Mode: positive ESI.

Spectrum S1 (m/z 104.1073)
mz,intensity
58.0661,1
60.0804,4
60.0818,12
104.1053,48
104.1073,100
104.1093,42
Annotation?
Fragment formulas: 60.0818 C3H10N+, 60.0804 C3H10N+, 58.0661 C3H8N+. Tentative composition C5H14NO+.

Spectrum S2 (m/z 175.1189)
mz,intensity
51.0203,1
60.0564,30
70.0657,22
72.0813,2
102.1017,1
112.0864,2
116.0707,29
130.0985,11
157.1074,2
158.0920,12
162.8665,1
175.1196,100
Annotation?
Fragment formulas: 116.0707 C5H10NO2+, 70.0657 C4H8N+. [M+H]+ of C6H14N4O2; best candidate, uncertain: Arginine, NC(N)=NCCCC(N)C(=O)O.
Chance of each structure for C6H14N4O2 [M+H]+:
  Arginine, NC(N)=NCCCC(N)C(=O)O: 0.58
  other: 0.42

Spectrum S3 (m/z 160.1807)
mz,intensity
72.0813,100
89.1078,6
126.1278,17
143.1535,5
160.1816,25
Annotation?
Fragments: 143.1535 C8H19N2+, 89.1078 C4H13N2+, 72.0813 C4H10N+. Tentative composition C8H22N3+. Class: Organonitrogen compounds.

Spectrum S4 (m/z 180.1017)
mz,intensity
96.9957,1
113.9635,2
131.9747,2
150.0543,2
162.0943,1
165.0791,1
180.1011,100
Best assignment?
Tentative composition C10H14NO2+.

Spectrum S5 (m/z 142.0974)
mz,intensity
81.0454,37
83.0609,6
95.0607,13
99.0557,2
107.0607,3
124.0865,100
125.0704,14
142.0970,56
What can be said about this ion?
Peaks explained: 125.0704 C6H9N2O+, 124.0865 C6H10N3+, 81.0454 C4H5N2+. Tentative composition C6H12N3O+.
Chance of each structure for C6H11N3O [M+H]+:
  Histidinol, NC(CO)Cc1c[nH]cn1: 0.26
  Cc1nn(C)c(CO)c1N (in silico): 0.04
  other: 0.70

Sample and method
MS platform: LTQ-FT
